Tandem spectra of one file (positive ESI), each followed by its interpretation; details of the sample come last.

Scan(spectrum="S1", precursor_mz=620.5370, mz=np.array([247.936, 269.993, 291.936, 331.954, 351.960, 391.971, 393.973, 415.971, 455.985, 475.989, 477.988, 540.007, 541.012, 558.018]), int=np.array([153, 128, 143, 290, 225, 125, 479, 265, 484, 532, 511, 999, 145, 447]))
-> Likely inorganic or metal-containing ion. (p = 0.80). RT = 4.2 min

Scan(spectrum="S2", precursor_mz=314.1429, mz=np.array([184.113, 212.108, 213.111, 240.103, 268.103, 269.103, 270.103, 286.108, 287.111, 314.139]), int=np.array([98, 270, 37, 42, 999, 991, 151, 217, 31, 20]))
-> Reads as calcium adduct ion (CaC17H24NO2+). (p = 0.59). RT = 5.0 min

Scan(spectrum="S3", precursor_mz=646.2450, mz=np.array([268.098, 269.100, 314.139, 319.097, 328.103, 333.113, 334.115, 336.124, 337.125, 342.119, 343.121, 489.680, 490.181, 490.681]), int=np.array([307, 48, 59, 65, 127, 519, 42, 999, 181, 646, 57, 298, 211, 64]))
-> Candidate ion formulas, none certain: C39H36NO8+, score 0.13. RT = 5.0 min

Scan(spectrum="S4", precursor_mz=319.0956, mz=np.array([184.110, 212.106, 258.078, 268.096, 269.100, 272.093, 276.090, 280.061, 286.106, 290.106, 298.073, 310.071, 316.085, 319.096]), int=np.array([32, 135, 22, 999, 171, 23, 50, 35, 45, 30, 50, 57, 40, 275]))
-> Candidate ion formulas, none certain: C15H16ClN4O2+, score 0.23. RT = 4.6 min

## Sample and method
Material: retention time standard mix
Run type: standard
Study: 3D Nightshades Soils, Blanks, Standards
Keywords: Plants, Soil, Untargeted Metabolomics, Metabolomics
